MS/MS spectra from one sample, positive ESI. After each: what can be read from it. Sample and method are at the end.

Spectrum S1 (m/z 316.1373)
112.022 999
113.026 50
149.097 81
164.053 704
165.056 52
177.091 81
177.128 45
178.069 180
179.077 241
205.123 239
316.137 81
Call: Best ion formula, uncertain: C12H23NNaO7+. This ion alone may not settle the call. Retention 658 s.

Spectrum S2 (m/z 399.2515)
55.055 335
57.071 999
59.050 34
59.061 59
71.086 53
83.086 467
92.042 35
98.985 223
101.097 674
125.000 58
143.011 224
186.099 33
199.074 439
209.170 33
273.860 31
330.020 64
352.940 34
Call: Best ion formula, uncertain: C18H40O7P+. This spectrum alone may not be enough to confirm it. (p = 0.51). Retention 661 s.
Peaks:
- 199.074 C6H16O5P+
- 143.011 C2H8O5P+
- 125.000 C2H6O4P+
- 101.097 C6H13O+
- 98.985 H4O4P+
- 83.086 C6H11+
- 71.086 C5H11+
- 57.071 C4H9+
- 55.055 C4H7+
Candidates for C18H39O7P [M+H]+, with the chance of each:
- Tri(butoxyethyl)phosphate, CCCCOCCOP(=O)(OCCOCCCC)OCCOCCCC, p=29%
- none of these, p=71%

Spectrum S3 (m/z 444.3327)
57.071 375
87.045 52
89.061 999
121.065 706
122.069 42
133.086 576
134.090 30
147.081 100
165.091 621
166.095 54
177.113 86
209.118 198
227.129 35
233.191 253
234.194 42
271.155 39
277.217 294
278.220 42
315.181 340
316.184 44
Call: Likely CC(C)(C)CC(C)(C)c1ccc(OCCOCCOCCOCCOCCO)cc1 (C24H42O6, [M+NH4]+). Class: Benzene and substituted derivatives. (p = 0.76). Retention 662 s.
Peaks:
- 315.181 C16H27O6+ (piece *c1ccc(OCCOCCOCCOCCOCCO)cc1)
- 233.191 C16H25O+ (piece *CCOc1ccc(C(C)(C)CC(C)(C)C)cc1)
- 209.118 C12H17O3+
- 165.091 C10H13O2+
- 147.081 C10H11O+
- 121.065 C8H9O+
- 87.045 C4H7O2+
- 57.071 C4H9+ (piece *C(C)(C)C)
Candidates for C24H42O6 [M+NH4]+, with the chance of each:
- CC(C)(C)CC(C)(C)c1ccc(OCCOCCOCCOCCOCCO)cc1, p=76%
- none of these, p=24%

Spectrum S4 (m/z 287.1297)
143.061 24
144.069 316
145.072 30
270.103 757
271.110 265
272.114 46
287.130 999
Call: Best ion formula, uncertain: C18H15N4+. (p = 0.67). Retention 662 s.
Peaks:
- 287.130 C18H15N4+ precursor
- 270.103 C18H12N3+ loss of NH3
- 144.069 C9H8N2+•
Candidates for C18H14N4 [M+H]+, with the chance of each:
- Nc1ccc(-c2ccc(N)c3cccnc23)c2ncccc12 (in silico), p=11%
- none of these, p=89%

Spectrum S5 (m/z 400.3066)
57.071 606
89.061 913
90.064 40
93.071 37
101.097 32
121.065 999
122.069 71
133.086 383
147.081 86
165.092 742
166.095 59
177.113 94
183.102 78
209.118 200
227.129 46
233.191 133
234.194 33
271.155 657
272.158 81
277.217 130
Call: Likely Triton X-45(n=4), CC(C)(C)CC(C)(C)c1ccc(OCCOCCOCCOCCO)cc1 (C22H38O5, [M+NH4]+). Class: Benzene and substituted derivatives. (p = 0.79). Retention 663 s.
Peaks:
- 271.155 C14H23O5+ (piece *c1ccc(OCCOCCOCCOCCO)cc1)
- 227.129 C12H19O4+
- 209.118 C12H17O3+
- 183.102 C10H15O3+
- 165.092 C10H13O2+
- 147.081 C10H11O+
- 121.065 C8H9O+
- 57.071 C4H9+ (piece *C(C)(C)C)
Candidates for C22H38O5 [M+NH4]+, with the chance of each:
- Triton X-45(n=4), CC(C)(C)CC(C)(C)c1ccc(OCCOCCOCCOCCO)cc1, p=79%
- none of these, p=21%

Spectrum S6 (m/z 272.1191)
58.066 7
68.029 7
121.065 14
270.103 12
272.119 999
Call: Best ion formula, uncertain: C18H14N3+. This scan alone may not settle the call. Retention 665 s.

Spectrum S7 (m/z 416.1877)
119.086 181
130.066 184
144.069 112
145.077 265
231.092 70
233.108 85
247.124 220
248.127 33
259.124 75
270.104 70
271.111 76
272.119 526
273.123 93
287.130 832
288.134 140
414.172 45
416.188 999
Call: Small ions: 145.077 C9H9N2+, 130.066 C9H8N+, 119.086 C9H11+. Often a marker: 130.066 (indole methylene); isomers are possible. Formula candidates: C27H22N5+ (84% of fragment height). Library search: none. Retention 666 s.

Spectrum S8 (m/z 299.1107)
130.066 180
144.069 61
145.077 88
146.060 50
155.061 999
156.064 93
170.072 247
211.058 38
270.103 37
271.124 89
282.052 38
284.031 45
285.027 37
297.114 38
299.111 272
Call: Best ion formula, uncertain: C12H20NaO7+. Some main peaks are unassigned, so the spectrum may be mixed. Retention 671 s.

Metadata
Species: Homo sapiens
Instrument: Q Exactive
This injection: material: cultured cells
Dataset: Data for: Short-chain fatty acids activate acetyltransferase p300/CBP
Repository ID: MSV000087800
